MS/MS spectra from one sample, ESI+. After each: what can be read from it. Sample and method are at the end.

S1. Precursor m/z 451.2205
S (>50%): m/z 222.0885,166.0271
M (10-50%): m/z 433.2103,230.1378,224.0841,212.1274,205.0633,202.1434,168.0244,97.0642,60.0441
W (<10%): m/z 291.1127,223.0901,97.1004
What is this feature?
Mass differences fit H2O to 433.2103. By mass alone: 60.0441 C2H6NO+. Formula: undetermined. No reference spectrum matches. It comes off at 6.8 min.

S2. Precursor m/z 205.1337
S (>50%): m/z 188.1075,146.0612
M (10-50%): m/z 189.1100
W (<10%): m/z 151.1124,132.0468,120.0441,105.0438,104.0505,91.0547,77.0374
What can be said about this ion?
Mass differences fit NH3 to 188.1075, C3H9N to 146.0612. By mass alone: 91.0547 C7H7+. Formula: undetermined. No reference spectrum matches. It comes off at 6.8 min.

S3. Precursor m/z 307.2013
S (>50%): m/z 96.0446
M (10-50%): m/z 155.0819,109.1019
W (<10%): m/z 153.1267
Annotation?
Fragment formulas: 155.0819 C7H11N2O2+, 153.1267 C10H17O+, 109.1019 C8H13+, 96.0446 C5H6NO+. Tentative composition C17H27N2O3+. (p = 0.57). It comes off at 6.9 min.

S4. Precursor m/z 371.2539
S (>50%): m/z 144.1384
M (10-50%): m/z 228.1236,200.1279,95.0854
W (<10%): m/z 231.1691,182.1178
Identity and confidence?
Main product ions: 228.1236 C11H18NO4+, 200.1279 C10H18NO3+, 144.1384 C8H18NO+, 95.0854 C7H11+. C19H35N2O5+; most likely C19H34N2O5 as [M+H]+. No structure assigned. (p = 0.86). It comes off at 6.9 min.

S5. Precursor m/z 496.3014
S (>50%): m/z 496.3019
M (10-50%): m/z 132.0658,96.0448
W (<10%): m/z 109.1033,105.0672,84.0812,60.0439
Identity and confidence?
By mass alone: 132.0658 C5H10NO3+, 96.0448 C5H6NO+, 84.0812 C5H10N+, 60.0439 C2H6NO+. Often a marker: 84.0812 (lysine or pipecolate immonium); isomers are possible. Formula: undetermined. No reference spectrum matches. It comes off at 6.9 min.

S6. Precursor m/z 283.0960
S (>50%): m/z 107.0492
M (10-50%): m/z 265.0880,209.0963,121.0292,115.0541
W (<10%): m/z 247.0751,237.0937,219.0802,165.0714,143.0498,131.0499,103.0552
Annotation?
Mass differences fit C2H2O3 to 209.0963. Fragment formulas: 209.0963 C15H13O+, 121.0292 C7H5O2+, 107.0492 C7H7O+. C17H15O4+; most likely C17H14O4 as [M+H]+. No structure assigned. (p = 0.88). It comes off at 7.0 min.

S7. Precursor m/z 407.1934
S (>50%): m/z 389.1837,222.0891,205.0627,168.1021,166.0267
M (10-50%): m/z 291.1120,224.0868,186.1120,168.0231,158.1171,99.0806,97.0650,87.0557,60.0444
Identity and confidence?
Mass differences fit H2O to 389.1837. By mass alone: 168.1021 C9H14NO2+, 158.1171 C8H16NO2+, 99.0806 C6H11O+, 97.0650 C6H9O+, 87.0557 C3H7N2O+, 60.0444 C2H6NO+. Formula: undetermined. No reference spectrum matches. It comes off at 7.1 min.

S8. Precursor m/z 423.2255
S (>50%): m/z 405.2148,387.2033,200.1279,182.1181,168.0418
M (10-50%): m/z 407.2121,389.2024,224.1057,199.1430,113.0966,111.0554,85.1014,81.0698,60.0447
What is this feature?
Mass differences fit H2O to 405.2148. C20H36KN2O5+; most likely C20H36N2O5 as [M+K]+. No structure assigned. Likely class: Carboxylic acids and derivatives. Another ion of the same compound would help confirm this. (p = 0.81). It comes off at 7.2 min.

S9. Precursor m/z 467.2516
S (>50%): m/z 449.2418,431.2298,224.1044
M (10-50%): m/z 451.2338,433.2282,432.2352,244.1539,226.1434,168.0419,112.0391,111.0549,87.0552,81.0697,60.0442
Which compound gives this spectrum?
Mass differences fit H2O to 449.2418, 2 H2O to 431.2298. By mass alone: 112.0391 C5H6NO2+, 111.0549 C5H7N2O+, 87.0552 C3H7N2O+, 81.0697 C6H9+, 60.0442 C2H6NO+. Formula: undetermined. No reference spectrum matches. It comes off at 7.2 min.

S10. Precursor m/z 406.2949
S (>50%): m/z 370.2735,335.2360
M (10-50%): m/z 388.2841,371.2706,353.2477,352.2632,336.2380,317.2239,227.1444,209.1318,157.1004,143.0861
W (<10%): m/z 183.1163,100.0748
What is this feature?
Mass differences fit H2O to 388.2841, 2 H2O to 370.2735, 3 H2O to 352.2632. Fragment formulas: 388.2841 C24H38NO3+, 370.2735 C24H36NO2+, 352.2632 C24H34NO+, 335.2360 C24H31O+. C24H40NO4+; most likely C24H39NO4 as [M+H]+. No structure assigned. Likely class: Steroids and steroid derivatives. (p = 0.83). It comes off at 7.3 min.
Chance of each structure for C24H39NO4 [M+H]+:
CC(CCC(N)=O)C1CCC2C3C(=O)CC4CC(O)CCC4(C)C3CC(O)C12C (in silico): 0.15
other: 0.85

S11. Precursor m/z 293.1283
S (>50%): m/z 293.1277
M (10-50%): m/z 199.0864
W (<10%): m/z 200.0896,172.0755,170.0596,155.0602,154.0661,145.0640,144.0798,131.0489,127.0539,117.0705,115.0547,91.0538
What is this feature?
Assigned ions: 199.0864 C12H11N2O+, 155.0602 C10H7N2+. Tentatively 4-({5-[(4-hydroxyphenyl)methyl]pyrazin-2-yl}methyl)phenol, Oc1ccc(Cc2cnc(Cc3ccc(O)cc3)cn2)cc1 or a related isomer (C18H16N2O2, [M+H]+). Likely class: Phenols. (p = 0.53). It comes off at 7.3 min.
Chance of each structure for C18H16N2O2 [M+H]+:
4-({5-[(4-hydroxyphenyl)methyl]pyrazin-2-yl}methyl)phenol, Oc1ccc(Cc2cnc(Cc3ccc(O)cc3)cn2)cc1: 0.33
Lentzeacin C, Oc1ccc(Cc2cncc(Cc3ccc(O)cc3)n2)cc1: 0.04
other: 0.63

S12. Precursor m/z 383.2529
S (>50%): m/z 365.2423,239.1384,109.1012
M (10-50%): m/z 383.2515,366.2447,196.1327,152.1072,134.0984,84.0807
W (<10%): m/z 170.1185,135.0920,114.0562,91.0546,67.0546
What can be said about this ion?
Mass differences fit H2O to 365.2423. Fragments: 365.2423 C20H33N2O4+, 239.1384 C12H19N2O3+, 196.1327 C11H18NO2+, 109.1012 C8H13+. Tentative composition C20H35N2O5+. (p = 0.76). It comes off at 7.4 min.

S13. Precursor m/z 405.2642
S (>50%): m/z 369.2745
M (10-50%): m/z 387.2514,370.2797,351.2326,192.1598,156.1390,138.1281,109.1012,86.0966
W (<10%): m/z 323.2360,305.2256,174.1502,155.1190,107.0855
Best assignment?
Mass differences fit 3 H2O to 351.2326. By mass alone: 138.1281 C9H16N+, 109.1012 C8H13+, 107.0855 C8H11+, 86.0966 C5H12N+. Often a marker: 86.0966 (leucine or isoleucine immonium); isomers are possible. Formula: undetermined. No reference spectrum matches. It comes off at 7.5 min.

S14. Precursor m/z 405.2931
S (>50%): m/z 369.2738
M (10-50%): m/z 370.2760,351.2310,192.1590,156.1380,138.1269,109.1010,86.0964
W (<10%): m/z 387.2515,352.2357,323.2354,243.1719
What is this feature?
By mass alone: 156.1380 C9H18NO+, 109.1010 C8H13+, 86.0964 C5H12N+. Often a marker: 86.0964 (leucine or isoleucine immonium); isomers are possible. Formula: undetermined. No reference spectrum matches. It comes off at 7.5 min.

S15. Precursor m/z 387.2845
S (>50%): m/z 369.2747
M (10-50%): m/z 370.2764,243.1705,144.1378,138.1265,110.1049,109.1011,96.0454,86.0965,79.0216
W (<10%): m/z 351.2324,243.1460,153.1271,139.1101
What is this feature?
Mass differences fit H2O to 369.2747. Fragments: 369.2747 C20H37N2O4+, 144.1378 C8H18NO+, 109.1011 C8H13+, 86.0965 C5H12N+. C20H39N2O5+; most likely C20H38N2O5 as [M+H]+. No structure assigned. (p = 0.82). It comes off at 7.5 min.

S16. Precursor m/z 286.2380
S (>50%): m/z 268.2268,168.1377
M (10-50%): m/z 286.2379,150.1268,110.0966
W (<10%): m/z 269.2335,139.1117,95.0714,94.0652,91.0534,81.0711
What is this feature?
Mass differences fit H2O to 268.2268. Peaks explained: 268.2268 C16H30NO2+, 168.1377 C10H18NO+, 150.1268 C10H16N+. Tentative composition C16H32NO3+. (p = 0.63). It comes off at 7.5 min.

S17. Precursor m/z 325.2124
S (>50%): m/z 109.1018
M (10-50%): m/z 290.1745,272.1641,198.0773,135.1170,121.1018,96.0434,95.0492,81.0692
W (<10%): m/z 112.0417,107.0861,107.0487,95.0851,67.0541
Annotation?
Mass differences fit H2O + NH3 to 290.1745. Tentative composition C17H29N2O4+. Another ion of the same compound would help confirm this. (p = 0.71). It comes off at 7.5 min.

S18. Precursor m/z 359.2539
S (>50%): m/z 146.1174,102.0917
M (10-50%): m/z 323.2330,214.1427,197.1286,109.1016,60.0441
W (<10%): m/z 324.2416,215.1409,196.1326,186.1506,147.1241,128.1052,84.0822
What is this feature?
Mass differences fit 2 H2O to 323.2330. Main product ions: 197.1286 C10H17N2O2+, 146.1174 C7H16NO2+, 102.0917 C5H12NO+. C18H35N2O5+; most likely C18H34N2O5 as [M+H]+. No structure assigned. Likely class: Carboxylic acids and derivatives. (p = 0.88). It comes off at 7.6 min.

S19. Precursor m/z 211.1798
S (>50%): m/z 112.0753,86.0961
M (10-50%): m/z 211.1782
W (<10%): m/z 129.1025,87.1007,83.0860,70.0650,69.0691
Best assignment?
Assigned ions: 129.1025 C6H13N2O+, 112.0753 C6H10NO+, 86.0961 C5H12N+, 83.0860 C6H11+, 70.0650 C4H8N+, 69.0691 C5H9+. Likely N-cyclohexylpiperidine-1-carboxamide, O=C(NC1CCCCC1)N1CCCCC1 (C12H22N2O, [M+H]+). (p = 0.72). It comes off at 7.6 min.
Chance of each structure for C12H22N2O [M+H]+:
N-cyclohexylpiperidine-1-carboxamide, O=C(NC1CCCCC1)N1CCCCC1: 0.72
other: 0.28

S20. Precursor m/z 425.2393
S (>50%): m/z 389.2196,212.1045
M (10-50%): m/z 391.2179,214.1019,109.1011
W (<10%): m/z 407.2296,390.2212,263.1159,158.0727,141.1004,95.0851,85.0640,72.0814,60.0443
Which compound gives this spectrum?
Mass differences fit 2 H2O to 389.2196. By mass alone: 109.1011 C8H13+, 60.0443 C2H6NO+. Tentative formulas, best first: C20H33N4O6+ (67% of fragment height). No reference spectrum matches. It comes off at 7.6 min.

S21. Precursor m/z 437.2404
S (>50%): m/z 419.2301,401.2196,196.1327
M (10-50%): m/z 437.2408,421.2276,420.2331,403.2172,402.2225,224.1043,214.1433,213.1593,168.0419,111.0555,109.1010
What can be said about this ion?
Mass differences fit H2O to 419.2301, 2 H2O to 401.2196. By mass alone: 111.0555 C5H7N2O+, 109.1010 C8H13+. Tentative formulas, best first: C24H34N2NaO4+ (73% of fragment height). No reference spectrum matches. It comes off at 7.7 min.

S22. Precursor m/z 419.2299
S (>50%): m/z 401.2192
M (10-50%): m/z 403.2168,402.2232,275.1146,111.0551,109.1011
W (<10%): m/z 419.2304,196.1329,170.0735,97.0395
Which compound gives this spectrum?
Mass differences fit H2O to 401.2192. By mass alone: 111.0551 C5H7N2O+, 109.1011 C8H13+. Tentative formulas, best first: C24H32N2NaO3+ (74% of fragment height). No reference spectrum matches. It comes off at 7.7 min.

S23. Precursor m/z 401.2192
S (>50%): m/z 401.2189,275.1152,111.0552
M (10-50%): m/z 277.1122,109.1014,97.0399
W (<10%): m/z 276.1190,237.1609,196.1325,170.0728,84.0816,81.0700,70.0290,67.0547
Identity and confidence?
By mass alone: 111.0552 C5H7N2O+, 109.1014 C8H13+, 97.0399 C4H5N2O+, 81.0700 C6H9+, 67.0547 C5H7+. Formula: undetermined. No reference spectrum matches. It comes off at 7.7 min.

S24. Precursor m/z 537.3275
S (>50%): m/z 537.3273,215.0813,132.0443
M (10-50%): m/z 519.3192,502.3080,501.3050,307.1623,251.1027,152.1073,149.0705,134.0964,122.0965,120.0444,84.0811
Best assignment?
C27H45N4O7+; most likely C27H44N4O7 as [M+H]+. No structure assigned. (p = 0.81). It comes off at 7.8 min.

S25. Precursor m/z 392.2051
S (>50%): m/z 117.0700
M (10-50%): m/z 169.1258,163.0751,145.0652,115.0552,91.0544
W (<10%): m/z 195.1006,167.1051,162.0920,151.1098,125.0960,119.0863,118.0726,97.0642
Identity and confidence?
Assigned ions: 163.0751 C10H11O2+, 145.0652 C10H9O+, 117.0700 C9H9+, 115.0552 C9H7+, 97.0642 C6H9O+, 91.0544 C7H7+. Tentative composition C21H30NO6+. (p = 0.86). It comes off at 7.8 min.

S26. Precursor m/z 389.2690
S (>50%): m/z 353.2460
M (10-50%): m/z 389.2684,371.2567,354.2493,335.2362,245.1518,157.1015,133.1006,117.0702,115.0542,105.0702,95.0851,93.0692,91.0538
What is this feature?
Fragments: 335.2362 C24H31O+, 117.0702 C9H9+, 105.0702 C8H9+, 95.0851 C7H11+, 93.0692 C7H9+, 91.0538 C7H7+. Ion formula C24H37O4+; adduct and structure open. Likely class: Steroids and steroid derivatives. (p = 1.00). It comes off at 7.9 min.

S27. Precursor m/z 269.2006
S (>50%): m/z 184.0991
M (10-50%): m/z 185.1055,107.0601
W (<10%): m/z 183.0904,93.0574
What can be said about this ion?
By mass alone: 107.0601 C6H7N2+. Tentative formulas, best first: C18H25N2+ (50% of fragment height). The first would be C18H24N2 as [M+H]+. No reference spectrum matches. It comes off at 7.9 min.

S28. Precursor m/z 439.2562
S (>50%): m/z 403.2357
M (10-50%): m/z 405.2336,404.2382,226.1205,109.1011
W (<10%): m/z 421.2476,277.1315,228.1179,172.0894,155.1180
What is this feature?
Mass differences fit 2 H2O to 403.2357. By mass alone: 155.1180 C8H15N2O+, 109.1011 C8H13+. Formula: undetermined. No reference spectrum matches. It comes off at 7.9 min.

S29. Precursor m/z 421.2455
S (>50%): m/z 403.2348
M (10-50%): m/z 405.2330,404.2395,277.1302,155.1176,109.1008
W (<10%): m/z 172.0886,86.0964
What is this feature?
Mass differences fit H2O to 403.2348. By mass alone: 155.1176 C8H15N2O+, 109.1008 C8H13+, 86.0964 C5H12N+. Tentative formulas, best first: C24H34N2NaO3+ (58% of fragment height). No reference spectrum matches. It comes off at 7.9 min.

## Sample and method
Species: Streptomyces sp. BRA-346
Acquired on: ESI-qQTOF Impact II
Medium: A1 medium
Method: positive mode UPLC-MS/MS
Extract: ethyl acetate crude extract
Treatment: no elicitor
Data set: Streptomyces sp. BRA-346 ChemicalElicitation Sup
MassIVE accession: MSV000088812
